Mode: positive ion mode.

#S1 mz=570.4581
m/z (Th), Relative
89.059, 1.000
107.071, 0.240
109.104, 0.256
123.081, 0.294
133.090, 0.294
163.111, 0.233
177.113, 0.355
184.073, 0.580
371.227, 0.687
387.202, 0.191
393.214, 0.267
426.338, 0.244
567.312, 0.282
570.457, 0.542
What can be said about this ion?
By mass alone: 89.059 C4H9O2+. Often a marker: 89.059 (polyethylene glycol unit); isomers are possible. No confident formula. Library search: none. Retention 212 s.

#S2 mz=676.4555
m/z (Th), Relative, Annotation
81.069, 0.029, 
86.095, 0.302, C5H12N+
87.100, 0.025, 
95.086, 0.014, 
98.983, 0.038, 
99.043, 0.016, 
104.108, 0.047, C5H14NO+
107.085, 0.022, 
109.099, 0.022, 
124.999, 0.281, C2H6O4P+
143.007, 0.023, 
184.073, 1.000, C5H15NO4P+
185.077, 0.061, 
676.451, 0.084, C35H67NO9P+ (precursor)
What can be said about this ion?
Tentative composition C35H67NO9P+. Retention 212 s.

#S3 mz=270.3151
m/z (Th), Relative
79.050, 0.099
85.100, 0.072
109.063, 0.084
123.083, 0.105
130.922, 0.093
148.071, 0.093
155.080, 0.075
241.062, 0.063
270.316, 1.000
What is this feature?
Tentative composition C18H40N+. Retention 212 s.

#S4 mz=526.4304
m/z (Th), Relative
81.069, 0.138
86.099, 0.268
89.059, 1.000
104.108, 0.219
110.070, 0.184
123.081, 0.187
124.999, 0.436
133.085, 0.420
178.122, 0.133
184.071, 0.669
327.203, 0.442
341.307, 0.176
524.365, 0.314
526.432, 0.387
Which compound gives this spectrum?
By mass alone: 123.081 C8H11O+, 89.059 C4H9O2+. Often a marker: 89.059 (polyethylene glycol unit); isomers are possible. No confident formula. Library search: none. Retention 213 s.

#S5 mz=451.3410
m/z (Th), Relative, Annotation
79.054, 0.558, C6H7+
93.071, 0.290, C7H9+
95.085, 0.717, C7H11+
105.070, 0.480, C8H9+
107.084, 0.588, C8H11+
109.100, 0.480, C8H13+
121.100, 0.351, C9H13+
131.081, 0.316, 
133.101, 0.308, C10H13+
145.100, 0.316, C11H13+
161.093, 0.356, 
189.094, 0.318, 
397.311, 0.331, C27H41O2+ (loss of 3 H2O)
415.319, 1.000, C27H43O3+ (loss of 2 H2O)
What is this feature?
Tentative composition C27H47O5+. Retention 213 s.

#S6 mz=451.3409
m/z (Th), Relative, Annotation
79.054, 0.259, C6H7+
81.067, 0.426, 
83.085, 0.279, C6H11+
91.052, 0.345, 
95.084, 0.415, C7H11+
105.070, 0.328, C8H9+
109.101, 0.359, C8H13+
119.086, 0.503, C9H11+
121.099, 0.248, C9H13+
133.099, 0.395, C10H13+
135.081, 0.257, C9H11O+
373.316, 0.324, 
415.320, 1.000, C27H43O3+ (loss of 2 H2O)
416.321, 0.281, 
Best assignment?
Tentative composition C27H47O5+. Retention 214 s.

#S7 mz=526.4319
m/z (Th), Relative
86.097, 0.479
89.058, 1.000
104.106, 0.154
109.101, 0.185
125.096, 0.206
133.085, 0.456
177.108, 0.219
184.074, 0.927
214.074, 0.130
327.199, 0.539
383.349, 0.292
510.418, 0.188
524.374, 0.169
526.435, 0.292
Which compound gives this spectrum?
By mass alone: 109.101 C8H13+, 104.106 C5H14NO+, 89.058 C4H9O2+, 86.097 C5H12N+. Often a marker: 104.106 (choline), 89.058 (polyethylene glycol unit); isomers are possible. No confident formula. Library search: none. Retention 214 s.

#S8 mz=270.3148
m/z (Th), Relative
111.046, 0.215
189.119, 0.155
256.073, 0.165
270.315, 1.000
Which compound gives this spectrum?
Tentative composition C18H40N+. A better scan would help confirm this. Retention 220 s.

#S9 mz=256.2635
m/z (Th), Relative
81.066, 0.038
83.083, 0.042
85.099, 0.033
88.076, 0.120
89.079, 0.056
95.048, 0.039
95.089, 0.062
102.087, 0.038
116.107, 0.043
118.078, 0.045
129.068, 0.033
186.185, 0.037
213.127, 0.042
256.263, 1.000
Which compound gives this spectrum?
C16H34NO+; most likely C16H33NO as [M+H]+. No structure assigned. Retention 220 s.

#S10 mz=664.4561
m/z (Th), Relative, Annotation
85.099, 0.046, 
86.095, 0.340, C5H12N+
95.084, 0.098, C7H11+
98.985, 0.037, 
104.107, 0.035, 
109.095, 0.030, 
124.999, 0.345, C2H6O4P+
143.009, 0.036, 
157.125, 0.032, 
159.081, 0.036, 
184.073, 1.000, 
185.078, 0.129, 
234.991, 0.030, 
374.215, 0.036, 
What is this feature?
Probably PC 26:1;O, C34H66NO9P, as [M+H]+. Retention 225 s.

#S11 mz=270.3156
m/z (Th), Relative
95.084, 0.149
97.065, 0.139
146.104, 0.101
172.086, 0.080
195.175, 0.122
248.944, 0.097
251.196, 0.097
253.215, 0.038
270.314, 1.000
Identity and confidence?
Tentative composition C18H40N+. Retention 226 s.

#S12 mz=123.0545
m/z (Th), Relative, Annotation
78.033, 0.075, C5H4N+ (loss of CH3NO)
80.049, 1.000, C5H6N+ (loss of HNCO)
80.114, 0.028, 
83.059, 0.197, 
84.057, 0.071, 
96.045, 0.206, C5H6NO+ (loss of HCN)
101.947, 0.075, 
106.018, 0.069, 
106.069, 0.043, 
116.950, 0.052, 
121.065, 0.058, 
123.054, 0.906, C6H7N2O+ (precursor)
Identity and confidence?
Likely Nicotinamide, NC(=O)c1cccnc1 (C6H6N2O, [M+H]+). Retention 228 s.
Candidates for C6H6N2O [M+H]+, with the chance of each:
- Nicotinamide, NC(=O)c1cccnc1 0.87
- Isonicotinamide, NC(=O)c1ccncc1 0.06
- other 0.07

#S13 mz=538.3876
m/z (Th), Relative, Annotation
79.055, 0.204, C6H7+
85.101, 0.264, C6H13+
87.045, 0.217, C4H7O2+
89.058, 0.251, 
95.084, 0.630, C7H11+
98.987, 0.179, 
123.025, 0.196, 
184.073, 0.613, 
187.146, 0.268, C14H19+
214.156, 0.179, 
395.355, 0.323, 
397.365, 1.000, C25H49O3+
398.377, 0.255, 
535.358, 0.285, 
Annotation?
Tentative composition C27H57NO7P+. Retention 229 s.

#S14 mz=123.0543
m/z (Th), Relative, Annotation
78.033, 0.043, C5H4N+ (loss of CH3NO)
80.048, 0.814, C5H6N+ (loss of HNCO)
83.062, 0.059, 
96.042, 0.209, 
106.024, 0.052, 
111.039, 0.055, 
123.054, 1.000, C6H7N2O+ (precursor)
Best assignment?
Likely Nicotinamide, NC(=O)c1cccnc1 (C6H6N2O, [M+H]+). A better scan would help confirm this. Retention 229 s.
Candidates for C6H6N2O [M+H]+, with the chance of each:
- Nicotinamide, NC(=O)c1cccnc1 0.82
- Isonicotinamide, NC(=O)c1ccncc1 0.05
- other 0.13

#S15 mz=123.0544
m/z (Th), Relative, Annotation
78.037, 0.170, 
79.054, 0.086, 
80.048, 1.000, C5H6N+ (loss of HNCO)
81.052, 0.123, 
83.062, 0.141, 
96.044, 0.096, C5H6NO+ (loss of HCN)
106.030, 0.069, 
107.060, 0.104, 
109.006, 0.047, 
123.054, 0.926, C6H7N2O+ (precursor)
Best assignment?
Likely Nicotinamide, NC(=O)c1cccnc1 (C6H6N2O, [M+H]+). Retention 231 s.
Candidates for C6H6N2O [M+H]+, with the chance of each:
- Nicotinamide, NC(=O)c1cccnc1 0.88
- other 0.12

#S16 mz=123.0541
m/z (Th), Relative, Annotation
78.033, 0.070, C5H4N+ (loss of CH3NO)
79.041, 0.038, 
80.049, 1.000, C5H6N+ (loss of HNCO)
83.060, 0.046, 
95.057, 0.041, 
96.044, 0.232, C5H6NO+ (loss of HCN)
123.054, 0.987, C6H7N2O+ (precursor)
Identity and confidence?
Likely Nicotinamide, NC(=O)c1cccnc1 (C6H6N2O, [M+H]+). Retention 232 s.
Candidates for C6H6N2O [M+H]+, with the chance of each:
- Nicotinamide, NC(=O)c1cccnc1 0.89
- other 0.11

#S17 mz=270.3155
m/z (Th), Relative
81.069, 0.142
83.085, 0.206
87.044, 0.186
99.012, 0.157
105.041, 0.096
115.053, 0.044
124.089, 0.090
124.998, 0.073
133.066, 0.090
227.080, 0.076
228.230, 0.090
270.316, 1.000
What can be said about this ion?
Tentative composition C18H40N+. Retention 233 s.

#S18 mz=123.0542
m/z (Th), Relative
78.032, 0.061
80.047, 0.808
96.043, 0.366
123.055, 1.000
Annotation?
The ion is C6H7N2O+. A better scan would help confirm this. Retention 236 s.

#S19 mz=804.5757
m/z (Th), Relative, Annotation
81.069, 0.240, C6H9+
83.085, 0.241, C6H11+
84.043, 0.180, C4H6NO+
85.100, 0.238, C6H13+
86.097, 0.267, C5H12N+
95.086, 0.427, C7H11+
97.101, 0.185, C7H13+
102.054, 0.659, C4H8NO2+
109.102, 0.182, C8H13+
123.117, 0.141, C9H15+
125.000, 0.123, C2H6O4P+
184.074, 1.000, 
605.551, 0.977, C39H73O4+
606.558, 0.449, 
What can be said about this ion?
Tentative composition C43H83NO10P+. Retention 238 s.
Candidates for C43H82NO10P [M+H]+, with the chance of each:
- CCCCCCCCC=CCCCCCCCC(=O)OC(COC(=O)CCCCCCCCCCCCCCCCC)COP(=O)(O)OCCNCC(=O)O 0.15
- other 0.85

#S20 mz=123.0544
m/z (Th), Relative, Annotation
78.031, 0.133, 
80.049, 0.741, C5H6N+ (loss of HNCO)
96.044, 0.061, C5H6NO+ (loss of HCN)
111.031, 0.069, 
123.055, 1.000, C6H7N2O+ (precursor)
Identity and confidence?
[M+H]+ of C6H6N2O; best candidate, uncertain: Nicotinamide, NC(=O)c1cccnc1. Retention 239 s.
Candidates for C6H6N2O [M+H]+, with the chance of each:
- Nicotinamide, NC(=O)c1cccnc1 0.65
- other 0.35

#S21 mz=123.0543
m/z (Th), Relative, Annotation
78.031, 0.075, 
80.049, 0.751, C5H6N+ (loss of HNCO)
96.043, 0.063, C5H6NO+ (loss of HCN)
123.054, 1.000, C6H7N2O+ (precursor)
What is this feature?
Likely Nicotinamide, NC(=O)c1cccnc1 (C6H6N2O, [M+H]+). Retention 242 s.
Candidates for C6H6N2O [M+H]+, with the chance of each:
- Nicotinamide, NC(=O)c1cccnc1 0.89
- other 0.11

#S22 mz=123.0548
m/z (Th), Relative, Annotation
78.032, 0.172, C5H4N+ (loss of CH3NO)
80.049, 0.438, C5H6N+ (loss of HNCO)
83.061, 0.063, 
96.043, 0.097, C5H6NO+ (loss of HCN)
123.055, 1.000, C6H7N2O+ (precursor)
What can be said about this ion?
Likely Nicotinamide, NC(=O)c1cccnc1 (C6H6N2O, [M+H]+). Retention 244 s.
Candidates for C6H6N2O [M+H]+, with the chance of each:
- Nicotinamide, NC(=O)c1cccnc1 0.89
- other 0.11

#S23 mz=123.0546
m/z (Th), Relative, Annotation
78.031, 0.062, 
80.049, 0.701, C5H6N+ (loss of HNCO)
83.060, 0.041, 
96.041, 0.115, 
108.059, 0.068, 
123.055, 1.000, C6H7N2O+ (precursor)
What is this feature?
Likely Nicotinamide, NC(=O)c1cccnc1 (C6H6N2O, [M+H]+). Retention 245 s.
Candidates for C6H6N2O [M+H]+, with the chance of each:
- Nicotinamide, NC(=O)c1cccnc1 0.88
- other 0.12

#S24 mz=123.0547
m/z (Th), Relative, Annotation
80.049, 1.000, C5H6N+ (loss of HNCO)
81.051, 0.044, 
83.058, 0.044, 
96.043, 0.160, C5H6NO+ (loss of HCN)
96.084, 0.024, 
105.065, 0.049, 
123.055, 0.673, C6H7N2O+ (precursor)
Identity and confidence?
Likely Nicotinamide, NC(=O)c1cccnc1 (C6H6N2O, [M+H]+). Class: Pyridines and derivatives. Retention 254 s.
Candidates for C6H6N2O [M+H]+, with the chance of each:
- Nicotinamide, NC(=O)c1cccnc1 0.87
- other 0.13

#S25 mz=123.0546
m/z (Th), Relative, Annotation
78.033, 0.092, C5H4N+ (loss of CH3NO)
79.052, 0.080, 
80.048, 0.232, C5H6N+ (loss of HNCO)
83.062, 0.078, 
96.043, 0.085, C5H6NO+ (loss of HCN)
123.055, 1.000, C6H7N2O+ (precursor)
Annotation?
Likely Nicotinamide, NC(=O)c1cccnc1 (C6H6N2O, [M+H]+). Class: Pyridines and derivatives. Retention 256 s.
Candidates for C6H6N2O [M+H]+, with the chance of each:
- Nicotinamide, NC(=O)c1cccnc1 0.86
- other 0.14

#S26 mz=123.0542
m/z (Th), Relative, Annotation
78.029, 0.047, 
80.049, 0.287, C5H6N+ (loss of HNCO)
83.059, 0.047, 
96.045, 0.182, C5H6NO+ (loss of HCN)
123.055, 1.000, C6H7N2O+ (precursor)
Best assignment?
Likely Nicotinamide, NC(=O)c1cccnc1 (C6H6N2O, [M+H]+). Retention 258 s.
Candidates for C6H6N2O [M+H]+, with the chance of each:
- Nicotinamide, NC(=O)c1cccnc1 0.85
- other 0.15

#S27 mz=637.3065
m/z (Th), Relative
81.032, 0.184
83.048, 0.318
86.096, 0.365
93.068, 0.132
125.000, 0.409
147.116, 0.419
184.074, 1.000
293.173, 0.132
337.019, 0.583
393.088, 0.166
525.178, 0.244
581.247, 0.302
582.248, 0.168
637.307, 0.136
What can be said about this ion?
By mass alone: 86.096 C5H12N+. No confident formula. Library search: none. Retention 258 s.

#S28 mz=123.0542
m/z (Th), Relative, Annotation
78.034, 0.206, C5H4N+ (loss of CH3NO)
80.048, 0.780, C5H6N+ (loss of HNCO)
83.059, 0.042, 
96.044, 0.073, C5H6NO+ (loss of HCN)
106.029, 0.093, C6H4NO+ (loss of NH3)
107.061, 0.053, 
123.055, 1.000, C6H7N2O+ (precursor)
Which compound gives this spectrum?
Likely Nicotinamide, NC(=O)c1cccnc1 (C6H6N2O, [M+H]+). Retention 260 s.
Candidates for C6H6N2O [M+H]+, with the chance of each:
- Nicotinamide, NC(=O)c1cccnc1 0.89
- other 0.11

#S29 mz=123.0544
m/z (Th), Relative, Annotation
80.049, 1.000, C5H6N+ (loss of HNCO)
83.060, 0.069, 
96.042, 0.114, 
107.052, 0.069, 
123.054, 0.880, C6H7N2O+ (precursor)
Which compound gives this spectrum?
C6H7N2O+; most likely C6H6N2O as [M+H]+. No structure assigned. Retention 265 s.
Candidates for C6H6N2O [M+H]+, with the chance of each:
- Nicotinamide, NC(=O)c1cccnc1 0.08
- Isonicotinamide, NC(=O)c1ccncc1 0.04
- other 0.88

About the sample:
Species: Mus musculus
Acquired on: maXis
Study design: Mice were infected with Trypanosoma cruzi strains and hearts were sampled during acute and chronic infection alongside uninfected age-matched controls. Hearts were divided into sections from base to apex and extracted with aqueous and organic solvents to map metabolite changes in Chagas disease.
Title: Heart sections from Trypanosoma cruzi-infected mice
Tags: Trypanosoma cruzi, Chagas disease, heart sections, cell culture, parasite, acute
